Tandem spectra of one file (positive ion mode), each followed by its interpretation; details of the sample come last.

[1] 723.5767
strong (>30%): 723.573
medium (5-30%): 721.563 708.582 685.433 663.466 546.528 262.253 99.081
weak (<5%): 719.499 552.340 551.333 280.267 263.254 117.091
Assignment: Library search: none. Formula: undetermined. By mass alone: 117.091 C6H13O2+, 99.081 C6H11O+. tR 9.3 min.

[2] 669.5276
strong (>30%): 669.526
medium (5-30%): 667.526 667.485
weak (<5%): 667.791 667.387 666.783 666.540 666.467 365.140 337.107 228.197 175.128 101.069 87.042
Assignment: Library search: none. Formula: undetermined. By mass alone: 101.069 C4H9N2O+. tR 9.5 min.

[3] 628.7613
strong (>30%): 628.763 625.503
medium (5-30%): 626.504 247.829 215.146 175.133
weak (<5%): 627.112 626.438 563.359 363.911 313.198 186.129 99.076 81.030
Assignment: Likely inorganic or metal-containing ion. This scan alone may not settle the call. Estimated probability 0.78. tR 9.5 min.

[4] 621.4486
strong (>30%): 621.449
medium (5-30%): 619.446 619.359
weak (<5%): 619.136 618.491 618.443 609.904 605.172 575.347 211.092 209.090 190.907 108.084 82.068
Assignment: Tentative composition C38H62NaO5+. Another ion of the same compound would help confirm this. tR 9.2 min.

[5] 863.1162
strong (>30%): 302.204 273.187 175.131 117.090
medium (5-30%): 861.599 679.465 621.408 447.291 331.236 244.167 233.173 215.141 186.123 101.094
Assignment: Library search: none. Formula: undetermined. tR 9.1 min.

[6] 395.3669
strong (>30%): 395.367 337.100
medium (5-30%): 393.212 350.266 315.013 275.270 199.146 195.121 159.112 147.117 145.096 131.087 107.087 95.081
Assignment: Ion formula C29H47+; adduct and structure open. This scan alone may not settle the call. tR 9.3 min.

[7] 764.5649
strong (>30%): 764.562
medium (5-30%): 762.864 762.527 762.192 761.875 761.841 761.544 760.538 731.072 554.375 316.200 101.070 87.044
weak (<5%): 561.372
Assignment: Ion formula C42H79NNaO9+; adduct and structure open. Another ion of the same compound would help confirm this. tR 9.0 min.

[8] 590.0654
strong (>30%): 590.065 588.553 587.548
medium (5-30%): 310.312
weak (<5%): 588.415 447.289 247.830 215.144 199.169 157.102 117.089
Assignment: Likely inorganic or metal-containing ion. This scan alone may not settle the call. Estimated probability 0.78. tR 9.1 min.

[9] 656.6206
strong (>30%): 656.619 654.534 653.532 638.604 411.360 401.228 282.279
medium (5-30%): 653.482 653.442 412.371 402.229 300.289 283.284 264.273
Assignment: Tentative composition C40H82NO5+. Much of the strong signal is not assigned to this ion. tR 9.1 min.

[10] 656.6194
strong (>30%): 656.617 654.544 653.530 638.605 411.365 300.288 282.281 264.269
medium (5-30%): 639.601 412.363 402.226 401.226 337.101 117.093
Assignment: Tentative composition C40H82NO5+. tR 9.1 min.

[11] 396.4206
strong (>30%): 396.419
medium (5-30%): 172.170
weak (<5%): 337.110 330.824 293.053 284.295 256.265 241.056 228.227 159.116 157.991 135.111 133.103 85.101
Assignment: Tentative composition C26H54NO+. This scan alone may not settle the call. tR 9.4 min.

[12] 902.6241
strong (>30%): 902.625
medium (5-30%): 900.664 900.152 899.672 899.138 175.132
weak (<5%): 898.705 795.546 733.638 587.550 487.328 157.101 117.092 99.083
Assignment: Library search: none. Formula: undetermined. By mass alone: 157.101 C12H13+, 117.092 C6H13O2+. tR 9.3 min.

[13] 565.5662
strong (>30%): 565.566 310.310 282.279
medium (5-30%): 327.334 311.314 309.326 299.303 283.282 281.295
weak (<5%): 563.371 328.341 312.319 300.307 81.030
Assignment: Likely N-[2-(hexadecanoylamino)ethyl]octadecanamide, CCCCCCCCCCCCCCCCCC(=O)NCCNC(=O)CCCCCCCCCCCCCCC or a close isomer (C36H72N2O2, [M+H]+). Likely class: Fatty Acyls. Estimated probability 0.73. tR 9.0 min.
Peak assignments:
281.295 C18H37N2+
282.279 C18H36NO+
299.303 C18H39N2O+
309.326 C20H41N2+
310.310 C20H40NO+
327.334 C20H43N2O+
565.566 precursor
Candidates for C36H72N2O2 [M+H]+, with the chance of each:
N-[2-(hexadecanoylamino)ethyl]octadecanamide, CCCCCCCCCCCCCCCCCC(=O)NCCNC(=O)CCCCCCCCCCCCCCC, p=73%
none of these, p=27%

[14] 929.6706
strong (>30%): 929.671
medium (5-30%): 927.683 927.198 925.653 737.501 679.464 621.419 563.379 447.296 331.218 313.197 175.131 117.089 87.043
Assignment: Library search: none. Formula: undetermined. By mass alone: 87.043 C4H7O2+. tR 9.5 min.

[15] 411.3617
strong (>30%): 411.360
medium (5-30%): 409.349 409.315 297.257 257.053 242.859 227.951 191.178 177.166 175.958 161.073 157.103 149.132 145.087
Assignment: Tentative composition C29H47O+. tR 9.0 min.

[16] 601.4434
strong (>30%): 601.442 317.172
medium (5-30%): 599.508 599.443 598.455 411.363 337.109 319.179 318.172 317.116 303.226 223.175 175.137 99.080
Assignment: Tentative composition C37H61O6+. This scan alone may not settle the call. Estimated probability 0.78. tR 9.1 min.
Peak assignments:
99.080 C6H11O+
317.172 C19H25O4+
411.363 C29H47O+
601.442 precursor

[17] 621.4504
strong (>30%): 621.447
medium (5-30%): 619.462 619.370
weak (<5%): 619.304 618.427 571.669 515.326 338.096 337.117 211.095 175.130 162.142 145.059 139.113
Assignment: Tentative composition C38H62NaO5+. Another ion of the same compound would help confirm this. tR 9.2 min.

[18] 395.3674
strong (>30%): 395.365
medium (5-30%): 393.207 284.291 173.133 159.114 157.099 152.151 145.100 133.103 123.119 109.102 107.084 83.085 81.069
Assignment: Tentative composition C29H47+. tR 9.3 min.

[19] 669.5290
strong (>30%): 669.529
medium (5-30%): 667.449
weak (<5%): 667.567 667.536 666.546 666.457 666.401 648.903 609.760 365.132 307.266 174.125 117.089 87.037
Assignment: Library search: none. Formula: undetermined. tR 9.5 min.

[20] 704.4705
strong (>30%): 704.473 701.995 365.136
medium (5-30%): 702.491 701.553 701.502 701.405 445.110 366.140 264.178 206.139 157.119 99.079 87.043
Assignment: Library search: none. Formula: undetermined. By mass alone: 87.043 C4H7O2+. tR 9.0 min.

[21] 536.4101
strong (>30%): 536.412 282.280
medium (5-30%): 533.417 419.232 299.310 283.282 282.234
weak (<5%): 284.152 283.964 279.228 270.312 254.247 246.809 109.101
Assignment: Tentative composition C35H54NO3+. This scan alone may not settle the call. Estimated probability 0.72. tR 9.2 min.
Peak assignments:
109.101 C8H13+
254.247 C16H32NO+
282.280 C18H36NO+
536.412 precursor

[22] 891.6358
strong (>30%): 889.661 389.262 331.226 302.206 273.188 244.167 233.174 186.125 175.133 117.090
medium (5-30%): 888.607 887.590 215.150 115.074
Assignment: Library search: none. Formula: undetermined. tR 9.3 min.

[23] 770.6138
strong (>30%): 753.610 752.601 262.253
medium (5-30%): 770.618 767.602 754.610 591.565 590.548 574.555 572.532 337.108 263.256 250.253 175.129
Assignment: Ion C44H84NO9+, likely [M+H]+ of C44H83NO9; structure open. Likely class: Sphingolipids. Estimated probability 0.92. tR 9.6 min.
Peak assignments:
250.253 C17H32N+
262.253 C18H32N+
574.555 C38H72NO2+
590.548 C38H72NO3+
591.565 C39H75O3+
752.601 C44H82NO8+
753.610 C44H83NO8+•
770.618 precursor

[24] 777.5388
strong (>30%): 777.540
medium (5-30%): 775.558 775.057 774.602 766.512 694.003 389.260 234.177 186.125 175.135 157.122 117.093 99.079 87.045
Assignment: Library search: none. Formula: undetermined. By mass alone: 157.122 C9H17O2+, 87.045 C4H7O2+. tR 9.3 min.

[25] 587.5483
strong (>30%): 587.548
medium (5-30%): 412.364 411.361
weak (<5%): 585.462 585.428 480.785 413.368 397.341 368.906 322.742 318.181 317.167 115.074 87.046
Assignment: Tentative composition C36H72N2NaO2+. Another ion of the same compound would help confirm this. tR 9.0 min.

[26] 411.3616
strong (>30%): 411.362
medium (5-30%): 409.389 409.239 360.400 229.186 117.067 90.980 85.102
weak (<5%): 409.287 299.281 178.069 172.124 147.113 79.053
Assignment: Tentative composition C29H47O+. This scan alone may not settle the call. tR 9.2 min.

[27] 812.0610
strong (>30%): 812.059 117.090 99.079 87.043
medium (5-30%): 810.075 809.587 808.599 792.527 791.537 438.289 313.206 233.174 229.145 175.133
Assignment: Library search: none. Formula: undetermined. By mass alone: 87.043 C4H7O2+. tR 9.0 min.

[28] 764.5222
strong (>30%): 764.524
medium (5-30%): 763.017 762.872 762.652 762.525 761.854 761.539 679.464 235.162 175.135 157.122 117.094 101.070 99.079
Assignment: Tentative composition C43H75NO8P+. This scan alone may not settle the call. tR 9.2 min.

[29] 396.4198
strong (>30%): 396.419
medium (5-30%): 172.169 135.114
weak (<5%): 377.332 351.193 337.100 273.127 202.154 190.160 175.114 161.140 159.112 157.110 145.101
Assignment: Tentative composition C26H54NO+. tR 9.4 min.

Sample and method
Organism: Homo sapiens
Instrument: maXis
Sample metadata: material: feces
Project: Danone fermentation study
